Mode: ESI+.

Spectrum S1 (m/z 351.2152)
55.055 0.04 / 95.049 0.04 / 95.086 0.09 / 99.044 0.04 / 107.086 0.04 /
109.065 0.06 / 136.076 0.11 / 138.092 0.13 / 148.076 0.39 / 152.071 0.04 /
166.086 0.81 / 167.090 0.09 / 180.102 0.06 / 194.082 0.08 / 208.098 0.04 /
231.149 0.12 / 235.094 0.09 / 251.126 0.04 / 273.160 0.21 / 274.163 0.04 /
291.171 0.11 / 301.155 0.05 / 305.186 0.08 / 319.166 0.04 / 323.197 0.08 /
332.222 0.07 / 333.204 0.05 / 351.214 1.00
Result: Small ions: 138.092 C8H12NO+, 136.076 C8H10NO+, 109.065 C7H9O+, 99.044 C5H7O2+, 95.086 C7H11+. Observed at 3.2 min.

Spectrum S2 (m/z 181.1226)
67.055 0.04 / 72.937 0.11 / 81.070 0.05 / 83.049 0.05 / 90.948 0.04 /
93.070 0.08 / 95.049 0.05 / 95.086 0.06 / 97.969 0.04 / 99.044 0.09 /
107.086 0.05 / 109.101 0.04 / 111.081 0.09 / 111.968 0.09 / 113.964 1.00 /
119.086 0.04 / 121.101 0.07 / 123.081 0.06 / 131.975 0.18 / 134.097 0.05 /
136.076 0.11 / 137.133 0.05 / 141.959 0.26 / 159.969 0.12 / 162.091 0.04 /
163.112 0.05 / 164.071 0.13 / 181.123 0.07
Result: The ion is C11H17O2+. A better scan would help confirm this. Much of the strong signal is not assigned to this ion. Observed at 3.3 min.

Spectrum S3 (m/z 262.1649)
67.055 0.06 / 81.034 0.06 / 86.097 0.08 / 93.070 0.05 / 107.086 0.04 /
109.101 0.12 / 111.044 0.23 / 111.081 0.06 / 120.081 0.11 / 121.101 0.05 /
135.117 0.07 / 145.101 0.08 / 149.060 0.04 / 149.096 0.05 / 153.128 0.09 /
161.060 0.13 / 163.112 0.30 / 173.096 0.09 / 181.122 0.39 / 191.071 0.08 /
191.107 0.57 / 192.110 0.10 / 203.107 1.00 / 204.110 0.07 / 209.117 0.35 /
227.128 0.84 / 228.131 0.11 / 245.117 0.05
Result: The ion is C12H24NO5+. Observed at 3.3 min.
Assigned peaks: 67.055 = C5H7+ loss of C7H17NO5; 81.034 = C5H5O+ loss of C7H19NO4; 93.070 = C7H9+ loss of C5H15NO5; 107.086 = C8H11+ loss of C4H13NO5; 109.101 = C8H13+ loss of C4H11NO5; 111.044 = C6H7O2+ loss of C6H17NO3; 111.081 = C7H11O+ loss of C5H13NO4; 121.101 = C9H13+ loss of C3H11NO5; 135.117 = C10H15+ loss of C2H9NO5; 145.101 = C11H13+ loss of CH11NO5; 149.060 = C9H9O2+ loss of C3H15NO3; 149.096 = C10H13O+ loss of C2H11NO4; 153.128 = C10H17O+ loss of C2H7NO4; 163.112 = C11H15O+ loss of CH9NO4; 173.096 = C12H13O+ loss of H11NO4; 181.122 = C11H17O2+ loss of CH7NO3; 191.107 = C12H15O2+ loss of H9NO3; 209.117 = C12H17O3+ loss of 2 H2O + NH3; 227.128 = C12H19O4+ loss of H2O + NH3

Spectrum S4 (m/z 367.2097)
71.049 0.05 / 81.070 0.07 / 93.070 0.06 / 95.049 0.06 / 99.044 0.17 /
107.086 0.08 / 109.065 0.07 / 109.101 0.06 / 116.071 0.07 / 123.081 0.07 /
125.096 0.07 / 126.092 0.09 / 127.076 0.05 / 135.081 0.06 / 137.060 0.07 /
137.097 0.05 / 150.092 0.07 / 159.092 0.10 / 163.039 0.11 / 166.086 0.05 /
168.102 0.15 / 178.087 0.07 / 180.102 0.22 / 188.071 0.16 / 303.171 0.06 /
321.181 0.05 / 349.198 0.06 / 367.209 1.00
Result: Candidate ion formulas, none certain: C16H27N6O4+ (96% of fragment height). Top candidate: [M+H]+ of C16H26N6O4. Assuming C16H27N6O4+: assigned ions: 349.198 C16H25N6O3+, 188.071 C11H10NO2+, 180.102 C10H14NO2+, 178.087 C10H12NO2+, 168.102 C9H14NO2+, 166.086 C9H12NO2+, 163.039 C9H7O3+, 159.092 C10H11N2+, 150.092 C9H12NO+, 137.097 C9H13O+, 137.060 C8H9O2+, 135.081 C9H11O+, 127.076 C7H11O2+, 126.092 C7H12NO+, 125.096 C8H13O+, 123.081 C8H11O+, 116.071 C5H10NO2+, 109.101 C8H13+, 109.065 C7H9O+, 107.086 C8H11+, 99.044 C5H7O2+, 95.049 C6H7O+, 93.070 C7H9+, 81.070 C6H9+, 71.049 C4H7O+. Observed at 3.3 min.

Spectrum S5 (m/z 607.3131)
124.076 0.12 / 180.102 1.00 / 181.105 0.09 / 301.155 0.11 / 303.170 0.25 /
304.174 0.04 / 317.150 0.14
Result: Best ion formula, uncertain: C33H43N4O7+. Observed at 3.6 min.
Assigned peaks: 124.076 = C7H10NO+; 180.102 = C10H14NO2+; 301.155 = C17H21N2O3+; 303.170 = C17H23N2O3+; 317.150 = C17H21N2O4+

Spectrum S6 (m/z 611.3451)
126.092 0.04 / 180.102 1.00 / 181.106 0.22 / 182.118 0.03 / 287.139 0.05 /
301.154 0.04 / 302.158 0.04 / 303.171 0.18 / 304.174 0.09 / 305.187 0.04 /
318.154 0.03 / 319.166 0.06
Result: Best ion formula, uncertain: C33H47N4O7+. Likely class: Tetrapyrroles and derivatives. Observed at 3.6 min.
Assigned peaks: 180.102 = C10H14NO2+; 287.139 = C16H19N2O3+; 301.154 = C17H21N2O3+; 303.171 = C17H23N2O3+; 305.187 = C17H25N2O3+; 319.166 = C17H23N2O4+

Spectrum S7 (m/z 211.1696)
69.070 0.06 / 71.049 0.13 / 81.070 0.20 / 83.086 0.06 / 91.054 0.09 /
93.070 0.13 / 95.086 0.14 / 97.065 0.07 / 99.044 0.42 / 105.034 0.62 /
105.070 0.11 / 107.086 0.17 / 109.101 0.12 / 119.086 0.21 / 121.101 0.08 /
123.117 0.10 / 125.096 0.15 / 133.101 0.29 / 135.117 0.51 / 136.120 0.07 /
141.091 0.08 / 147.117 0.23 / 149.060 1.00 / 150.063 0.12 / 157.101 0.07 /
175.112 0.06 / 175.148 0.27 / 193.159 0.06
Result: Ion C13H23O2+, likely [M+H]+ of C13H22O2; structure open. Observed at 3.6 min.
Assigned peaks: 69.070 = C5H9+ loss of C8H14O2; 71.049 = C4H7O+ loss of C9H16O; 81.070 = C6H9+ loss of C7H14O2; 83.086 = C6H11+ loss of C7H12O2; 91.054 = C7H7+ loss of C6H16O2; 93.070 = C7H9+ loss of C6H14O2; 95.086 = C7H11+ loss of C6H12O2; 97.065 = C6H9O+ loss of C7H14O; 99.044 = C5H7O2+ loss of C8H16; 105.070 = C8H9+ loss of C5H14O2; 107.086 = C8H11+ loss of C5H12O2; 109.101 = C8H13+ loss of C5H10O2; 121.101 = C9H13+ loss of C4H10O2; 123.117 = C9H15+ loss of C4H8O2; 125.096 = C8H13O+ loss of C5H10O; 133.101 = C10H13+ loss of C3H10O2; 135.117 = C10H15+ loss of C3H8O2; 141.091 = C8H13O2+ loss of C5H10; 147.117 = C11H15+ loss of C2H8O2; 175.148 = C13H19+ loss of 2 H2O; 193.159 = C13H21O+ loss of H2O

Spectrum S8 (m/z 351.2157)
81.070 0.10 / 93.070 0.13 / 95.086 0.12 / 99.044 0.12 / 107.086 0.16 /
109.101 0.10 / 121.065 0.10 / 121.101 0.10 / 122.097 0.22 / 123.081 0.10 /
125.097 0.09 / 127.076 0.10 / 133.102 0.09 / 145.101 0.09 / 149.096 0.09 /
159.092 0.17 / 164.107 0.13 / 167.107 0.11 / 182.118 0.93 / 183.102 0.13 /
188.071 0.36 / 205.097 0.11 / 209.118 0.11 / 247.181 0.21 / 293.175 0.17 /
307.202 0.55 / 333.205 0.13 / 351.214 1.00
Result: Losses from the precursor: H2O to 333.205. Small ions: 164.107 C10H14NO+, 159.092 C10H11N2+, 149.096 C10H13O+, 145.101 C11H13+, 133.102 C10H13+, 127.076 C7H11O2+, 125.097 C8H13O+, 123.081 C8H11O+, 122.097 C8H12N+, 121.101 C9H13+, 121.065 C8H9O+, 109.101 C8H13+, 107.086 C8H11+, 99.044 C5H7O2+, 95.086 C7H11+, 93.070 C7H9+, 81.070 C6H9+. Commonly read as 159.092 (tryptophan immonium), though other structures fit. Observed at 3.7 min.

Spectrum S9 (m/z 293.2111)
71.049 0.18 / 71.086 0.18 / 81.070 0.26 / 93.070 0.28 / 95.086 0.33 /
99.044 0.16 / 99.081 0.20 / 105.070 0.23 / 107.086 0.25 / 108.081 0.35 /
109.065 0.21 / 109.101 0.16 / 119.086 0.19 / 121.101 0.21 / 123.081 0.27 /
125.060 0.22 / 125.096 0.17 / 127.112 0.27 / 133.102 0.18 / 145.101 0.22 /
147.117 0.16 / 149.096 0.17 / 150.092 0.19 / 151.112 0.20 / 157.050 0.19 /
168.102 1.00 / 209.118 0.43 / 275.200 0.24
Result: Ion C18H29O3+, likely [M+H]+ of C18H28O3; structure open. Observed at 3.7 min.
Assigned peaks: 71.049 = C4H7O+; 71.086 = C5H11+; 81.070 = C6H9+; 93.070 = C7H9+; 95.086 = C7H11+ loss of C11H18O3; 99.044 = C5H7O2+ loss of C13H22O; 99.081 = C6H11O+ loss of C12H18O2; 105.070 = C8H9+ loss of C10H20O3; 107.086 = C8H11+ loss of C10H18O3; 109.065 = C7H9O+ loss of C11H20O2; 109.101 = C8H13+ loss of C10H16O3; 119.086 = C9H11+ loss of C9H18O3; 121.101 = C9H13+ loss of C9H16O3; 123.081 = C8H11O+ loss of C10H18O2; 125.060 = C7H9O2+ loss of C11H20O; 125.096 = C8H13O+ loss of C10H16O2; 127.112 = C8H15O+ loss of C10H14O2; 133.102 = C10H13+ loss of C8H16O3; 145.101 = C11H13+ loss of C7H16O3; 147.117 = C11H15+ loss of C7H14O3; 149.096 = C10H13O+ loss of C8H16O2; 151.112 = C10H15O+ loss of C8H14O2; 209.118 = C12H17O3+ loss of C6H12; 275.200 = C18H27O2+ loss of H2O

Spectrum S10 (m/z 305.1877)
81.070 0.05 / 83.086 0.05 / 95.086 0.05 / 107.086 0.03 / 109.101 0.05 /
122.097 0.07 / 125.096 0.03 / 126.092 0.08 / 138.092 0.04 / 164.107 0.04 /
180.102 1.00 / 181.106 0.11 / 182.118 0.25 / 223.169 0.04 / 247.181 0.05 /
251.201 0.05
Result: Small ions: 126.092 C7H12NO+, 122.097 C8H12N+, 95.086 C7H11+, 83.086 C6H11+. Observed at 3.8 min.

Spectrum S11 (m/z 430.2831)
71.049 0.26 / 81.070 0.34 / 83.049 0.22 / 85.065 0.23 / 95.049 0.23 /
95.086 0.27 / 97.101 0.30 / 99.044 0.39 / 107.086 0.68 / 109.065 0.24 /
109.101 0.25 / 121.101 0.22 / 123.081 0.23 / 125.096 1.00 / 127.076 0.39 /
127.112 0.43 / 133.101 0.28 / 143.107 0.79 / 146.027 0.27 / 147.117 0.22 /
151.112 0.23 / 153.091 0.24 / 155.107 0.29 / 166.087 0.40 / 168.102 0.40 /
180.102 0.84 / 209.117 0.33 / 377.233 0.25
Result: Small ions: 166.087 C9H12NO2+, 155.107 C9H15O2+, 151.112 C10H15O+, 147.117 C11H15+, 143.107 C8H15O2+, 133.101 C10H13+, 127.112 C8H15O+, 127.076 C7H11O2+, 125.096 C8H13O+, 123.081 C8H11O+, 121.101 C9H13+, 109.101 C8H13+, 109.065 C7H9O+, 107.086 C8H11+, 99.044 C5H7O2+, 97.101 C7H13+, 95.086 C7H11+, 95.049 C6H7O+, 85.065 C5H9O+, 83.049 C5H7O+, 81.070 C6H9+, 71.049 C4H7O+. Observed at 3.8 min.

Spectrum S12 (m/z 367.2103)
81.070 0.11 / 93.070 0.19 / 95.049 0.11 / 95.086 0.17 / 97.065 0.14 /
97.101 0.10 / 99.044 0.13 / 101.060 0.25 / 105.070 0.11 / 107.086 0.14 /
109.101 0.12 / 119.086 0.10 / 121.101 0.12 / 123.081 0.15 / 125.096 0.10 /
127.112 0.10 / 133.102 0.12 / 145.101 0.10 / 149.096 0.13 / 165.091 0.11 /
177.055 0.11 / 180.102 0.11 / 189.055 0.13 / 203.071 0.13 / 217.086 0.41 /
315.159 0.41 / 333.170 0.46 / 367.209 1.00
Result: Small ions: 165.091 C10H13O2+, 149.096 C10H13O+, 145.101 C11H13+, 133.102 C10H13+, 127.112 C8H15O+, 125.096 C8H13O+, 123.081 C8H11O+, 121.101 C9H13+, 119.086 C9H11+, 109.101 C8H13+, 107.086 C8H11+, 105.070 C8H9+, 101.060 C5H9O2+, 99.044 C5H7O2+, 97.101 C7H13+, 97.065 C6H9O+, 95.086 C7H11+, 95.049 C6H7O+, 93.070 C7H9+, 81.070 C6H9+. Observed at 3.8 min.

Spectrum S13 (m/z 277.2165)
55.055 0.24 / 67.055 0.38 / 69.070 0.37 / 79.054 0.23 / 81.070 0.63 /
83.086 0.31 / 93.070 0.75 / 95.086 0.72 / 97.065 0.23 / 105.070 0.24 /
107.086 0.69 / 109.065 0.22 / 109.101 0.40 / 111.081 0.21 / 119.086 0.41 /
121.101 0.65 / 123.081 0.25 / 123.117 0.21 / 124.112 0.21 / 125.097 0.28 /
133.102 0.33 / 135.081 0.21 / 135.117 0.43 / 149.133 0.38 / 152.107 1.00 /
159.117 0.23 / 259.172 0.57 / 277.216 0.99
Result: The ion is C18H29O2+. Observed at 4.1 min.
Assigned peaks: 55.055 = C4H7+; 67.055 = C5H7+; 69.070 = C5H9+; 79.054 = C6H7+ loss of C12H22O2; 81.070 = C6H9+ loss of C12H20O2; 83.086 = C6H11+ loss of C12H18O2; 93.070 = C7H9+ loss of C11H20O2; 95.086 = C7H11+ loss of C11H18O2; 97.065 = C6H9O+ loss of C12H20O; 105.070 = C8H9+ loss of C10H20O2; 107.086 = C8H11+ loss of C10H18O2; 109.065 = C7H9O+ loss of C11H20O; 109.101 = C8H13+ loss of C10H16O2; 111.081 = C7H11O+ loss of C11H18O; 119.086 = C9H11+ loss of C9H18O2; 121.101 = C9H13+ loss of C9H16O2; 123.081 = C8H11O+ loss of C10H18O; 123.117 = C9H15+ loss of C9H14O2; 125.097 = C8H13O+ loss of C10H16O; 133.102 = C10H13+ loss of C8H16O2; 135.081 = C9H11O+ loss of C9H18O; 135.117 = C10H15+ loss of C8H14O2; 149.133 = C11H17+ loss of C7H12O2; 159.117 = C12H15+ loss of C6H14O2; 277.216 = C18H29O2+ precursor

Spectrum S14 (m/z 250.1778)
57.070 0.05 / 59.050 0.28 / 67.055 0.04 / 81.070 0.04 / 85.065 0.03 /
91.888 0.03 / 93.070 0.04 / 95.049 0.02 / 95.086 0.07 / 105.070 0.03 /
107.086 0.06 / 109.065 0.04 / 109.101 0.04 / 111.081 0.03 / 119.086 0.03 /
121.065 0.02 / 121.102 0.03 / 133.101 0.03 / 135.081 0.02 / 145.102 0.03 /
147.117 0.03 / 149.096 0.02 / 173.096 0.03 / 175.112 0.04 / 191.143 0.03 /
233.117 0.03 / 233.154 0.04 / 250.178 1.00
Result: Tentatively 13-aminotridec-8-enoic acid, NCCCCC=CCCCCCCC(=O)O or a related isomer (C13H25NO2, [M+Na]+). Likely class: Fatty Acyls. Another ion of the same compound would help confirm this. Observed at 4.1 min.
Assigned peaks: 57.070 = C4H9+ loss of C9H16NNaO2; 59.050 = C3H7O+ loss of C10H18NNaO; 67.055 = C5H7+ loss of C8H18NNaO2; 81.070 = C6H9+ loss of C7H16NNaO2; 85.065 = C5H9O+ loss of C8H16NNaO; 93.070 = C7H9+ loss of C6H16NNaO2; 95.049 = C6H7O+ loss of C7H18NNaO; 95.086 = C7H11+ loss of C6H14NNaO2; 105.070 = C8H9+ loss of C5H16NNaO2; 107.086 = C8H11+ loss of C5H14NNaO2; 109.065 = C7H9O+ loss of C6H16NNaO; 109.101 = C8H13+ loss of C5H12NNaO2; 111.081 = C7H11O+ loss of C6H14NNaO; 119.086 = C9H11+ loss of C4H14NNaO2; 121.065 = C8H9O+ loss of C5H16NNaO; 121.102 = C9H13+ loss of C4H12NNaO2; 133.101 = C10H13+ loss of C3H12NNaO2; 135.081 = C9H11O+ loss of C4H14NNaO; 145.102 = C11H13+ loss of C2H12NNaO2; 147.117 = C11H15+ loss of C2H10NNaO2; 149.096 = C10H13O+ loss of C3H12NNaO; 191.143 = C13H19O+ loss of H6NNaO; 250.178 = C13H25NNaO2+ precursor

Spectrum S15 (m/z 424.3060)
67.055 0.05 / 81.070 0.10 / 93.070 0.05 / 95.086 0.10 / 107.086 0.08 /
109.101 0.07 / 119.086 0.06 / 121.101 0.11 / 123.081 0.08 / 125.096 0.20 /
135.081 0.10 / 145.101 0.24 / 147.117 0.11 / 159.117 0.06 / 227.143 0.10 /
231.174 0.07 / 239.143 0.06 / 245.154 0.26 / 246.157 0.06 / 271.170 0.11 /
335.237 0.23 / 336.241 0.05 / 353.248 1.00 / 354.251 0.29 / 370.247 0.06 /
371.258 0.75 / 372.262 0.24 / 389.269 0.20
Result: [M+NH4]+ of C24H38O5; probably 7-Ketodeoxycholic acid, CC(CCC(=O)O)C1CCC2C3C(=O)CC4CC(O)CCC4(C)C3CC(O)C12C or a near isomer. Observed at 4.2 min.
Assigned peaks: 67.055 = C5H7+; 81.070 = C6H9+; 93.070 = C7H9+; 95.086 = C7H11+; 107.086 = C8H11+; 109.101 = C8H13+; 119.086 = C9H11+; 121.101 = C9H13+; 123.081 = C8H11O+; 125.096 = C8H13O+; 135.081 = C9H11O+; 145.101 = C11H13+; 147.117 = C11H15+; 159.117 = C12H15+; 227.143 = C16H19O+ loss of C8H23NO4; 231.174 = C16H23O+ loss of C8H19NO4; 335.237 = C24H31O+ loss of H11NO4; 353.248 = C24H33O2+ loss of H9NO3; 371.258 = C24H35O3+ loss of 2 H2O + NH3; 389.269 = C24H37O4+ loss of H2O + NH3
Possible structures for C24H38O5 [M+NH4]+ (probability): 7-Ketodeoxycholic acid, CC(CCC(=O)O)C1CCC2C3C(=O)CC4CC(O)CCC4(C)C3CC(O)C12C 50%; other 50%

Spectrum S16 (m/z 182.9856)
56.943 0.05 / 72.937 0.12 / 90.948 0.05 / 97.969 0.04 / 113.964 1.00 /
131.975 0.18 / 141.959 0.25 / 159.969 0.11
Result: Reads as inorganic or metal-containing ion. Observed at 4.4 min.

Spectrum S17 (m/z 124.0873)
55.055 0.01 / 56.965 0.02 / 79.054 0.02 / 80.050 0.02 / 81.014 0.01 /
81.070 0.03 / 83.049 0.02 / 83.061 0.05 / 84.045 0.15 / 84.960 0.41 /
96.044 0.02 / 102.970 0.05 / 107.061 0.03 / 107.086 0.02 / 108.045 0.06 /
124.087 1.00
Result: Best ion formula, uncertain: C6H10N3+. This spectrum alone may not be enough to confirm it. Observed at 4.4 min.

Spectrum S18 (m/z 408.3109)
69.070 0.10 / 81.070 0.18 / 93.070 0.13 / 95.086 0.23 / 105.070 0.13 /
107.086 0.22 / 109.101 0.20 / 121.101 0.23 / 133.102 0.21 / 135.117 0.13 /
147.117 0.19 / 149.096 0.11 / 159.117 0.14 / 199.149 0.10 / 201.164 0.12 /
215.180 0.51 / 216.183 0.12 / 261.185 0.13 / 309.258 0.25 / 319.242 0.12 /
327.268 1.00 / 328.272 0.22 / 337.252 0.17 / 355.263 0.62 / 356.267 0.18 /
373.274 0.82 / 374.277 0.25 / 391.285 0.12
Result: [M+NH4]+ of C24H38O4; probably 12-Ketolithocholic acid, CC(CCC(=O)O)C1CCC2C3CCC4CC(O)CCC4(C)C3CC(=O)C12C or a near isomer. Likely class: Steroids and steroid derivatives. Observed at 4.4 min.
Assigned peaks: 69.070 = C5H9+; 81.070 = C6H9+; 93.070 = C7H9+; 95.086 = C7H11+; 105.070 = C8H9+; 107.086 = C8H11+; 109.101 = C8H13+; 121.101 = C9H13+; 133.102 = C10H13+; 135.117 = C10H15+; 147.117 = C11H15+; 149.096 = C10H13O+; 159.117 = C12H15+; 199.149 = C15H19+; 201.164 = C15H21+; 215.180 = C16H23+ loss of C8H19NO4; 261.185 = C17H25O2+ loss of C7H17NO2; 309.258 = C23H33+ loss of CH9NO4; 319.242 = C24H31+ loss of H11NO4; 327.268 = C23H35O+ loss of CH7NO3; 337.252 = C24H33O+ loss of H9NO3; 355.263 = C24H35O2+ loss of 2 H2O + NH3; 373.274 = C24H37O3+ loss of H2O + NH3; 391.285 = C24H39O4+ loss of NH3
Possible structures for C24H38O4 [M+NH4]+ (probability): 12-Ketolithocholic acid, CC(CCC(=O)O)C1CCC2C3CCC4CC(O)CCC4(C)C3CC(=O)C12C 28%; 3a,7k-chenodeoxy-cholic-acid, CC(CCC(=O)O)C1CCC2C3C(=O)CC4CC(O)CCC4(C)C3CCC12C 13%; 3beta-Hydroxy-11-oxo-5beta-cholan-24-oic Acid, CC(CCC(=O)O)C1CCC2C3CCC4CC(O)CCC4(C)C3C(=O)CC12C 5%; 7beta-Hydroxy-12-oxo-5beta-cholan-24-oic Acid, CC(CCC(=O)O)C1CCC2C3C(O)CC4CCCCC4(C)C3CC(=O)C12C 4%; CC(CCC(=O)O)C1CCC2C3CC(=O)C4CC(O)CCC4(C)C3CCC12C 4%; other 46%

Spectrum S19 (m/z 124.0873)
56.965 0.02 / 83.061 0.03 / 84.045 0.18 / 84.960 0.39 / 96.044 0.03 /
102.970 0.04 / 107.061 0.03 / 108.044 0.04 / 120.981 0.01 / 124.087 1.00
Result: Best ion formula, uncertain: C6H10N3+. This spectrum alone may not be enough to confirm it. Observed at 4.5 min.

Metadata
Source: Homo sapiens
MS platform: Q Exactive
Study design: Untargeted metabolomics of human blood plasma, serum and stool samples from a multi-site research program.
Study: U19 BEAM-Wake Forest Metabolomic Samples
